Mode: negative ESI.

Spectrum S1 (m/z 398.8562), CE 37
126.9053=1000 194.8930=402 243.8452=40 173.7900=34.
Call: Likely inorganic or metal-containing ion. Eluted at 600 s.

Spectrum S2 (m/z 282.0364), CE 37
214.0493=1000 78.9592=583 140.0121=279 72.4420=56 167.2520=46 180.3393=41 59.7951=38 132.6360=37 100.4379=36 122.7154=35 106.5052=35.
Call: Likely glycerol-3-phosphoethanolamine, NCCOP(=O)(O)OCC(O)CO (C5H14NO6P, [M-H+HCOONa]-). Class: Glycerophospholipids. This ion alone may not settle the call. Eluted at 612 s.
Annotated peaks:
- 214.0493 C5H13NO6P- (CHNaO2 lost)
- 140.0121 C2H7NO4P- phosphoethanolamine
- 78.9592 O3P- metaphosphate

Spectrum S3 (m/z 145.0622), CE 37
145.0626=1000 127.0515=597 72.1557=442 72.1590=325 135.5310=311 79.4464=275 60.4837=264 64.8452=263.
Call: The ion is C5H9N2O3-. This scan alone may not settle the call. Eluted at 616 s.

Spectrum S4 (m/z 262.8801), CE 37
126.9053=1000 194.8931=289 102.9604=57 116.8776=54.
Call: Likely inorganic or metal-containing ion. Eluted at 597 s.

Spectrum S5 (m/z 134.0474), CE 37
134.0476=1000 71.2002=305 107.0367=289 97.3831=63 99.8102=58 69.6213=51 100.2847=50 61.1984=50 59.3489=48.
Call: The ion is C5H4N5-. This scan alone may not settle the call. Eluted at 601 s.

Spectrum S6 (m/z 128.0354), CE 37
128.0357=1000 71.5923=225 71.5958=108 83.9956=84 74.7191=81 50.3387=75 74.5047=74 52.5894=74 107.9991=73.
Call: The ion is C5H6NO3-. This scan alone may not settle the call. Eluted at 597 s.

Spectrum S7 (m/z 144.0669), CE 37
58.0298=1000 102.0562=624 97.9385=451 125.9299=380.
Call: [M-H]- of C6H11NO3; a weak lead is 4-acetamidobutanoate, CC(=O)NCCCC(=O)O or something close to it. Class: Carboxylic acids and derivatives. Eluted at 600 s.
Structure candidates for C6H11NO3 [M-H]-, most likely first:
- 4-acetamidobutanoate, CC(=O)NCCCC(=O)O 0.48
- 2-acetamidobutanoic acid, CCC(NC(C)=O)C(=O)O 0.08
- something else 0.44
Annotated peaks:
- 102.0562 C4H8NO2- (C2H2O lost)
- 58.0298 C2H4NO- (C4H6O2 lost)

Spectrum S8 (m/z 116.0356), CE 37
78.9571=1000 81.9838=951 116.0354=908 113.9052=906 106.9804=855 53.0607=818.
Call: The ion is C4H6NO3-. Some main peaks are unassigned, so the spectrum may be mixed. Eluted at 598 s.

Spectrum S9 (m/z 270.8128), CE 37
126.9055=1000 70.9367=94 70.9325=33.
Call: Likely inorganic or metal-containing ion. Eluted at 600 s.

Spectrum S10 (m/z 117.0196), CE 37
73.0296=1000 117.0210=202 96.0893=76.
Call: Likely formula C4H6O4 ([M-H]-, ion C4H5O4-). This scan alone may not settle the call. The spectrum may be mixed. Eluted at 618 s.
Structure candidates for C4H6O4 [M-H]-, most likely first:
- Succinic acid, O=C(O)CCC(=O)O 0.44
- 3-Methoxy-3-oxopropanoic acid, COC(=O)CC(=O)O 0.03
- something else 0.53
Annotated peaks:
- 117.0210 precursor
- 73.0296 C3H5O2- (CO2 lost)

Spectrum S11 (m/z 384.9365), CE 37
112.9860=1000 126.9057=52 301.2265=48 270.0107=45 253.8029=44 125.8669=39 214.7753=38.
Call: Likely inorganic or metal-containing ion. Eluted at 599 s.

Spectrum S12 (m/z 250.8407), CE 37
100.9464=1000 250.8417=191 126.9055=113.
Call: Likely inorganic or metal-containing ion. Eluted at 605 s.

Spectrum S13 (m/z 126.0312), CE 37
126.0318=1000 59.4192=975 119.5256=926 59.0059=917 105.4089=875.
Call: Tentative composition C4H4N3O2-. This ion alone may not settle the call. Some main peaks are unassigned, so the spectrum may be mixed. The spectrum may be mixed. Eluted at 614 s.

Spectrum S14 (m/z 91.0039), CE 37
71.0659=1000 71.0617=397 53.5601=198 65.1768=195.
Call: Tentative composition C2H3O4-. Some main peaks are unassigned, so the spectrum may be mixed. Eluted at 607 s.

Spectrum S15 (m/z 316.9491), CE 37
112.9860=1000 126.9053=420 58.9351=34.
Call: Likely salt cluster ion: C5H5O10Na4-. This scan alone may not settle the call. The spectrum may be mixed. Eluted at 617 s.

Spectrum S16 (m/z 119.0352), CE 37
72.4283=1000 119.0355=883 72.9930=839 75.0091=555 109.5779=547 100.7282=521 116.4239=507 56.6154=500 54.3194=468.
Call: The ion is C4H7O4-. Some main peaks are unassigned, so the spectrum may be mixed. Eluted at 597 s.

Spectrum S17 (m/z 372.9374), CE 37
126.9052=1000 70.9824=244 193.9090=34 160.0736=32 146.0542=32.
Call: Likely inorganic or metal-containing ion. Eluted at 599 s.

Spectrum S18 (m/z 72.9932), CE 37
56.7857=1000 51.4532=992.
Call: Tentative composition C2HO3-. This scan alone may not settle the call. Eluted at 604 s.

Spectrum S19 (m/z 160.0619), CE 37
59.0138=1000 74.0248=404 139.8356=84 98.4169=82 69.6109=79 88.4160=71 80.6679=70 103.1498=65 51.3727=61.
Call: The ion is C6H10NO4-. Eluted at 616 s.
Annotated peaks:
- 74.0248 C2H4NO2- (C4H6O2 lost)
- 59.0138 C2H3O2-

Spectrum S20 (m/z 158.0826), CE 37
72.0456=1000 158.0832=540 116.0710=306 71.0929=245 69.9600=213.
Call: Likely formula C7H13NO3 ([M-H]-, ion C7H12NO3-). Eluted at 611 s.
Annotated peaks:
- 158.0832 precursor
- 116.0710 C5H10NO2- (C2H2O lost)
- 72.0456 C3H6NO- (C4H6O2 lost)

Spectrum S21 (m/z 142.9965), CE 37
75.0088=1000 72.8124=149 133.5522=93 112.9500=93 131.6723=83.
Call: Tentative composition C3H4NaO5-. This ion alone may not settle the call. Eluted at 616 s.
Annotated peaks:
- 75.0088 C2H3O3- (CHNaO2 lost)

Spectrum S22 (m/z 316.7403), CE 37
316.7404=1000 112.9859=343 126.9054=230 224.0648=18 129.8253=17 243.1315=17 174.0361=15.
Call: Likely inorganic or metal-containing ion. Eluted at 617 s.

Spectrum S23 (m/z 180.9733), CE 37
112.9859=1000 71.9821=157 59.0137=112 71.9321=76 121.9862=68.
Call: Likely salt cluster ion: C3HO4F3Na-. Eluted at 603 s.

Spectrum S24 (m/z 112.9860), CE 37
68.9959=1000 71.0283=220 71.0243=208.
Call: [M-H]- of C2HF3O2; best candidate, uncertain: Trifluoroacetic acid, O=C(O)C(F)(F)F. Class: Carboxylic acids and derivatives. Eluted at 599 s.
Structure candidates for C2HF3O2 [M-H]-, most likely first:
- Trifluoroacetic acid, O=C(O)C(F)(F)F 0.54
- 2,2-difluoro-2-hydroxyacetyl fluoride, O=C(F)C(O)(F)F 0.11
- 3,3,4-trifluorodioxetane, FC1OOC1(F)F 0.04
- something else 0.31
Annotated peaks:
- 68.9959 CF3- (CO2 lost)

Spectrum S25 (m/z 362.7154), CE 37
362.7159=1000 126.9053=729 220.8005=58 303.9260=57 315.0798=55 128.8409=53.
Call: Likely inorganic or metal-containing ion. Eluted at 607 s.

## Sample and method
Species: Mus musculus
Mass spectrometer: Thermo Q Exactive Plus Orbitrap
Study design: Primary hepatocytes from GLS2 knockout and wild-type mice were compared after a glutamine-free period and 60 min of glutamine resupply. The aim was to find metabolite features altered by GLS2 loss and to test a retention time prediction model for identifying them.
Preparation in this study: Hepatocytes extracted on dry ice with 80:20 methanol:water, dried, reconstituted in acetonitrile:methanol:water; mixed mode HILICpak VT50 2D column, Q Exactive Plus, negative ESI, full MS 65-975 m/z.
Run details: material: primary hepatocytes; time: 60 min after glutamine; genotype: wild type; treatment: 5 mM glutamine resupply after glutamine-free medium
Study: GLS2KO vs WT mouse hepatocytes
